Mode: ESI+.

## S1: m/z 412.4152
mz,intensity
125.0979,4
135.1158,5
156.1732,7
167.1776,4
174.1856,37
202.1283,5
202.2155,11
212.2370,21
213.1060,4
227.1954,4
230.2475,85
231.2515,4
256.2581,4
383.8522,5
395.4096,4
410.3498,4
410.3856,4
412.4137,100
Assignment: Ion formula probably C26H54NO2+. Likely class: Fatty Acyls. Eluted at 9.0 min.
Fragment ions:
135.1158 C10H15+
174.1856 C10H24NO+
202.2155 C12H28NO+
212.2370 C14H30N+
230.2475 C14H32NO+
412.4137 precursor

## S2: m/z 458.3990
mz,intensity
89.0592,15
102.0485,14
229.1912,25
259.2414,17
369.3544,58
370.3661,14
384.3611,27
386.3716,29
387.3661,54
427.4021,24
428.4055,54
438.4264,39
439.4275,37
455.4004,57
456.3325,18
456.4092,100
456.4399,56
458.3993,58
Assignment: Ion formula probably C30H52NO2+. Another ion of the same compound would help confirm this. Eluted at 9.1 min.

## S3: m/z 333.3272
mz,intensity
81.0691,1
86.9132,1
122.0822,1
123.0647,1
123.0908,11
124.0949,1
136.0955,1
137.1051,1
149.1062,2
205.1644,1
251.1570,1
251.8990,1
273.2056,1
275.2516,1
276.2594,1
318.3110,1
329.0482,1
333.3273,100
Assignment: The ion is C22H41N2+. A better scan would help confirm this. Eluted at 9.4 min.
Fragment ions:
81.0691 C6H9+
123.0908 C7H11N2+
149.1062 C9H13N2+
333.3273 precursor

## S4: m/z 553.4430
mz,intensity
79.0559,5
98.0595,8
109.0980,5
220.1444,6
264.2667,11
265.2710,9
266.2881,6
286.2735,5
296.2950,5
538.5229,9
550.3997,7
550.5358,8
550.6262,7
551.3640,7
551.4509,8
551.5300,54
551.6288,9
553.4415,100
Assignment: Small ions: 98.0595 C5H8NO+. Eluted at 9.5 min.

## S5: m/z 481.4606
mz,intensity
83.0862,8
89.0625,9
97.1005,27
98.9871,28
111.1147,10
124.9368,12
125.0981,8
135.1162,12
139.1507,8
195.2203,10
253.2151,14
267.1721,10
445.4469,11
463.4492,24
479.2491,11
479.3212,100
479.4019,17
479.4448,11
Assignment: Precursor loses H2O to 463.4492. Small ions: 135.1162 C10H15+, 97.1005 C7H13+. Eluted at 9.5 min.

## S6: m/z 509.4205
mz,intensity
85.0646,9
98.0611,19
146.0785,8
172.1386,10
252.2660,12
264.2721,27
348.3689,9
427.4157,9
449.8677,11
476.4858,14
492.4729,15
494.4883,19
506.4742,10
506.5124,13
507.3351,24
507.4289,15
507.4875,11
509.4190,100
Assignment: Small ions: 85.0646 C5H9O+. Eluted at 9.5 min.

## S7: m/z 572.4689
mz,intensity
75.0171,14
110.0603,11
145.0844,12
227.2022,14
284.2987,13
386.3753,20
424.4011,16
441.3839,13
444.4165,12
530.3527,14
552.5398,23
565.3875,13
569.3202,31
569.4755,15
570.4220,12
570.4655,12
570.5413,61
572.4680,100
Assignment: Small ions: 110.0603 C6H8NO+. Eluted at 9.7 min.

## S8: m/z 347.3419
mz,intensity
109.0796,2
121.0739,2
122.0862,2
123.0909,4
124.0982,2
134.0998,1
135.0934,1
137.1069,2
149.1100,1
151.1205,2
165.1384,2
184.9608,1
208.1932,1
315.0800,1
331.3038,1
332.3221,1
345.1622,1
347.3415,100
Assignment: Ion formula probably C23H43N2+. Eluted at 9.8 min.

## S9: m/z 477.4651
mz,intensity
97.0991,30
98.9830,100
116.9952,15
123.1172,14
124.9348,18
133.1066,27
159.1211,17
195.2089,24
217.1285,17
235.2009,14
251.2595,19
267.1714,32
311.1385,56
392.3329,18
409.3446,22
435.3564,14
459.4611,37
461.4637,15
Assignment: Ion formula probably C32H61O2+. Another ion of the same compound would help confirm this. Much of the strong signal is not assigned to this ion. Eluted at 9.8 min.

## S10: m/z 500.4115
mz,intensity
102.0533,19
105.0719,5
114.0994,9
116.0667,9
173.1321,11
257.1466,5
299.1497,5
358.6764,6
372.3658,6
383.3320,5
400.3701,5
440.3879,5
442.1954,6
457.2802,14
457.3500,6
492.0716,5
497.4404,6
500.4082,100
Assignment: Precursor loses C2H4O2 to 440.3879. Small ions: 173.1321 C13H17+. Eluted at 9.9 min.

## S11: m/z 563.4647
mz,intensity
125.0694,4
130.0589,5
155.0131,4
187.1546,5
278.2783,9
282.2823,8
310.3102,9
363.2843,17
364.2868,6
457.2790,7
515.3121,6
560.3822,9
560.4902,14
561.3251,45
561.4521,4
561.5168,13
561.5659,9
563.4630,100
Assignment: Ion formula probably C33H64NaO5+. Another ion of the same compound would help confirm this. Eluted at 9.9 min.

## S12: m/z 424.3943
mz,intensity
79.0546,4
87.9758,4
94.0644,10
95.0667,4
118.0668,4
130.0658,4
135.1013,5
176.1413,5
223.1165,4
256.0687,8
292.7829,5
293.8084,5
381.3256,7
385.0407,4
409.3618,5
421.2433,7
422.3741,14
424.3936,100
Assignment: Small ions: 135.1013 C6H15O3+, 94.0644 C6H8N+, 79.0546 C6H7+. Eluted at 10.3 min.

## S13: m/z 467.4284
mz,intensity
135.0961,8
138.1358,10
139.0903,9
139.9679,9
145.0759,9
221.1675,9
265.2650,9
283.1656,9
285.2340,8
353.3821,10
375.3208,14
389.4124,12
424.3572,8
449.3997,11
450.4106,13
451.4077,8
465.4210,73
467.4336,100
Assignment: Small ions: 145.0759 C9H9N2+. Eluted at 10.4 min.

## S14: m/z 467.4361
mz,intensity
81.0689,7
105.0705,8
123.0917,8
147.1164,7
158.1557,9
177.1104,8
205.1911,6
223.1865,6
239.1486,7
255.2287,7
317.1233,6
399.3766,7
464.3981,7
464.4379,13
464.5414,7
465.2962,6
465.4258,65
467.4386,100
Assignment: Small ions: 147.1164 C11H15+, 123.0917 C7H11N2+. Eluted at 10.5 min.

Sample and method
Sample origin: Homo sapiens
MS platform: maXis
Study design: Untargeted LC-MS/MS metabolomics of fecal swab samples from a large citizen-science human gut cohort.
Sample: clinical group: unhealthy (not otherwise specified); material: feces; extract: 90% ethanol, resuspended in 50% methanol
Data set: AmericanGut3K dataset
Repository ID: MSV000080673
